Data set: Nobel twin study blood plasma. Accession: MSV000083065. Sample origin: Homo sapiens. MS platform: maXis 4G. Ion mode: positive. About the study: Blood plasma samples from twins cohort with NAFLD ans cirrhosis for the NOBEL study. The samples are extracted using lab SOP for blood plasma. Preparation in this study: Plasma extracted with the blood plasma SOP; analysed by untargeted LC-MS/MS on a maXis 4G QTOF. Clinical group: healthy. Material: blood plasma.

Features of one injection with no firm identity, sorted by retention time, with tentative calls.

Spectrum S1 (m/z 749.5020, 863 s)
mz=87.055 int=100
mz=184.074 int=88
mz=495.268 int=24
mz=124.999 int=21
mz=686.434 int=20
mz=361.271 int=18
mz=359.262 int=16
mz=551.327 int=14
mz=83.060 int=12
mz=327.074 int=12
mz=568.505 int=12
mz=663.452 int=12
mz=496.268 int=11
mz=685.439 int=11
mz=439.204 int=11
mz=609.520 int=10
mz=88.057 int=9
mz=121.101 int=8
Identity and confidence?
Small ions: 87.055 C3H7N2O+.

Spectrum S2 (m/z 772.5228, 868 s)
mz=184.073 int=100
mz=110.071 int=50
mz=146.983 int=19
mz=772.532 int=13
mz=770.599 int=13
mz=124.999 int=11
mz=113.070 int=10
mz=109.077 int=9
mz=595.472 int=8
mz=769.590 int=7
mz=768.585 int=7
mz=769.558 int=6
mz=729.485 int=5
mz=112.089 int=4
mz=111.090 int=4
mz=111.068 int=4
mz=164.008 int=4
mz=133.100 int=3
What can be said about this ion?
Ion formula probably C43H76NNaO7P+. A better scan would help confirm this. Estimated probability 0.64.
Peaks: 146.983 = C2H5NaO4P+ | 729.485 = C41H71NaO7P+ (C2H5N lost) | 772.532 = C43H76NNaO7P+ precursor

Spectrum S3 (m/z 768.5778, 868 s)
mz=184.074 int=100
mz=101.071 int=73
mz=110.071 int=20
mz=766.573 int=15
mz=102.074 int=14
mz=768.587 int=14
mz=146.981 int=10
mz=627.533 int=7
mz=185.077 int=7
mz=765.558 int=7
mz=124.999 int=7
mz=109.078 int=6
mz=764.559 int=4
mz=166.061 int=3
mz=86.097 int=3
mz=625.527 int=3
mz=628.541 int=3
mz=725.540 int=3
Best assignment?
Small ions: 110.071 C5H8N3+, 101.071 C4H9N2O+.

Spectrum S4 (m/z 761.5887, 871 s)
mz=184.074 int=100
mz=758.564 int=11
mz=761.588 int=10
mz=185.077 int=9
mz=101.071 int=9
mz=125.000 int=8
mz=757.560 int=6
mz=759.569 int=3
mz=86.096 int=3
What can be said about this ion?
Likely the lipid PC 34:1 (C42H82NO8P, [M+H]+). The selected precursor is its M+1 isotope peak. Estimated probability 0.87.

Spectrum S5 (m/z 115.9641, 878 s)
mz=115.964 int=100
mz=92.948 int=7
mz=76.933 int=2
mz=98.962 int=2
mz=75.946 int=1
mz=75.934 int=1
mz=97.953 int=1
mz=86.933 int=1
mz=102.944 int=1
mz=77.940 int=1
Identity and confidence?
Reads as inorganic or metal-containing ion. Estimated probability 0.80.

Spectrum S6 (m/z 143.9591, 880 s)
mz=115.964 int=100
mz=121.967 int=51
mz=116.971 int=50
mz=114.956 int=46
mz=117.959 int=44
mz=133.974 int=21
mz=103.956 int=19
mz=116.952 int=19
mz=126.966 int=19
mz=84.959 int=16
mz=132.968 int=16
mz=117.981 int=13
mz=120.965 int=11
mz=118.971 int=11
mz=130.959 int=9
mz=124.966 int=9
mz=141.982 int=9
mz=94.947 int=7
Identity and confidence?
Reads as inorganic or metal-containing ion. Estimated probability 0.80.

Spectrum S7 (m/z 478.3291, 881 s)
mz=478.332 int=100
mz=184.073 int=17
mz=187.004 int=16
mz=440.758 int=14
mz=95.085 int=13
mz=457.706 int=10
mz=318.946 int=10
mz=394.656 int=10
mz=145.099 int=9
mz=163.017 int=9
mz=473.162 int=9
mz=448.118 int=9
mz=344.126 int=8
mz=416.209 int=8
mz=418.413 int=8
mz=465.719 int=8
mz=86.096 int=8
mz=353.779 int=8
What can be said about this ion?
Ion formula probably C24H49NO6P+. A better scan would help confirm this.

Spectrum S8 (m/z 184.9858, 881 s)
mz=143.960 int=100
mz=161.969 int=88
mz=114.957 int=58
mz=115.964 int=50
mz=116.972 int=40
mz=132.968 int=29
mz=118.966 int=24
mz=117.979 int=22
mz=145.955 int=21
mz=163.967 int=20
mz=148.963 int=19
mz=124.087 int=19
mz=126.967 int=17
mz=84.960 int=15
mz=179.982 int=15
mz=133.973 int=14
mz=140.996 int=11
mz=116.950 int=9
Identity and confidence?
Reads as inorganic or metal-containing ion. Estimated probability 0.80.

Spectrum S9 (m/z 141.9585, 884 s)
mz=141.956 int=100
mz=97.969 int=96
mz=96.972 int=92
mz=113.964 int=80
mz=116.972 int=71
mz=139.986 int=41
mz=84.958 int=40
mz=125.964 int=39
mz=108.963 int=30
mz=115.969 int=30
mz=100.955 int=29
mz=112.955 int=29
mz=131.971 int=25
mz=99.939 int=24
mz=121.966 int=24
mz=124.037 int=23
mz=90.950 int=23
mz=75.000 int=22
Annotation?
Reads as inorganic or metal-containing ion. Estimated probability 0.65.

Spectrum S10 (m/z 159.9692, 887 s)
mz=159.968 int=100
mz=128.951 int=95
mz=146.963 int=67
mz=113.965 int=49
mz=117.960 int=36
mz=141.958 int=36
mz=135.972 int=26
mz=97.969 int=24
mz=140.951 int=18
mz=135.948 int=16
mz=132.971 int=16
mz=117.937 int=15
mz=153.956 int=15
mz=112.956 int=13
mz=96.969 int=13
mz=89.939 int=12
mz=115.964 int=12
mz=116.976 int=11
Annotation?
Reads as inorganic or metal-containing ion. Estimated probability 0.80.

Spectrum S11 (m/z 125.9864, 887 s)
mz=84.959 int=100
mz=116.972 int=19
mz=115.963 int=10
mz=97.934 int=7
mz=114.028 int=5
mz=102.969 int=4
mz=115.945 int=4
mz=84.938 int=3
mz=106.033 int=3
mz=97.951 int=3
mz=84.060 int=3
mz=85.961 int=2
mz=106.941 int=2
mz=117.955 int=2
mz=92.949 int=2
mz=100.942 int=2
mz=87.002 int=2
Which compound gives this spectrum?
Reads as inorganic or metal-containing ion. Estimated probability 0.80.

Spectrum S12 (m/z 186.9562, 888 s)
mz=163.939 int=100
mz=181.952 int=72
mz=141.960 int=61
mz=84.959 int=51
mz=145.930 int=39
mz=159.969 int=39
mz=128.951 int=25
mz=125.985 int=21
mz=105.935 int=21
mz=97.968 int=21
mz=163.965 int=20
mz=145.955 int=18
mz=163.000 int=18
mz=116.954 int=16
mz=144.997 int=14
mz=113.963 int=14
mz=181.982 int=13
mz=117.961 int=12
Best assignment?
Reads as inorganic or metal-containing ion. Estimated probability 0.80.

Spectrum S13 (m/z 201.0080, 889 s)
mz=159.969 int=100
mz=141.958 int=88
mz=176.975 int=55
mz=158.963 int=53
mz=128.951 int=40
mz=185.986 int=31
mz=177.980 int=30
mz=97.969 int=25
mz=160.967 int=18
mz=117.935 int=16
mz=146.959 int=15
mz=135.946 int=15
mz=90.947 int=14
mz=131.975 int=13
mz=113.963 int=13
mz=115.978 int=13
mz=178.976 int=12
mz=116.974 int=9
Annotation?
Reads as inorganic or metal-containing ion. Estimated probability 0.80.

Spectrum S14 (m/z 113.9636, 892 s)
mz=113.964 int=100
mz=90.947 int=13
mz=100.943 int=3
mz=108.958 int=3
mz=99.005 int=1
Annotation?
Reads as iron adduct ion (FeC2H4NO+). Estimated probability 0.96.

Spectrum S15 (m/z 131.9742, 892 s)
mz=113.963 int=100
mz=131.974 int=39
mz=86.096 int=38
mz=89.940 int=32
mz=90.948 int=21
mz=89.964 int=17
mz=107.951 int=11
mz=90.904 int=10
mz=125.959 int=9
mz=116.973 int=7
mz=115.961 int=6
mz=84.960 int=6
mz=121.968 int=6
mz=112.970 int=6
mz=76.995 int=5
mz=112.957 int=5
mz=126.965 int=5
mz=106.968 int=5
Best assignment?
Reads as inorganic or metal-containing ion. Estimated probability 0.80.

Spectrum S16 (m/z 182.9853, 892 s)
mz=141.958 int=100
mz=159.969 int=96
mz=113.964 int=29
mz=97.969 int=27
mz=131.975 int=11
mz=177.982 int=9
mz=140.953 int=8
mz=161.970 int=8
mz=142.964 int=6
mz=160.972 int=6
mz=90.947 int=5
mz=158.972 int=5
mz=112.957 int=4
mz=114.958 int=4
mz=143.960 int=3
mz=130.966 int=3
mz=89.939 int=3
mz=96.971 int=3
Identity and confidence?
Reads as inorganic or metal-containing ion. Estimated probability 0.80.

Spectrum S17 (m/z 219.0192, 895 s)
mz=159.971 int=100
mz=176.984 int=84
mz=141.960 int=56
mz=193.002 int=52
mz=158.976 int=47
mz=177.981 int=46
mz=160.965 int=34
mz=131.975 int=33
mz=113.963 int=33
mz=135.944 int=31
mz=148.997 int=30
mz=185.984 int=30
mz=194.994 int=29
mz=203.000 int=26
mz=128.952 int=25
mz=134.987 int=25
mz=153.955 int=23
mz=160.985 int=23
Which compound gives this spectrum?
Reads as inorganic or metal-containing ion. Estimated probability 0.65.

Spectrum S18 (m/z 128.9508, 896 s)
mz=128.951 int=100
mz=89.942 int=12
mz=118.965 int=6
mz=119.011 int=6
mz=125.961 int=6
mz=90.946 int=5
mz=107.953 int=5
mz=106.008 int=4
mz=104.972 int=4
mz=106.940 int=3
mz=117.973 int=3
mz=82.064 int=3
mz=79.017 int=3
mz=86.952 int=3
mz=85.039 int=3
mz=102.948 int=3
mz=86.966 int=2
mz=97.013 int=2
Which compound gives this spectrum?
Reads as inorganic or metal-containing ion. Estimated probability 0.65.

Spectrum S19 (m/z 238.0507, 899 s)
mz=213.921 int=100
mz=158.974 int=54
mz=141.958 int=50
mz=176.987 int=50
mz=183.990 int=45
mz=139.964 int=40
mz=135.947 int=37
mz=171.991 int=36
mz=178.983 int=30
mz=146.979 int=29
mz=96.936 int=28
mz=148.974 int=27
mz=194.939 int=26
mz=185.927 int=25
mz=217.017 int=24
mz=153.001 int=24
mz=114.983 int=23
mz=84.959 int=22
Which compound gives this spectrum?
Reads as inorganic or metal-containing ion. Estimated probability 0.65.
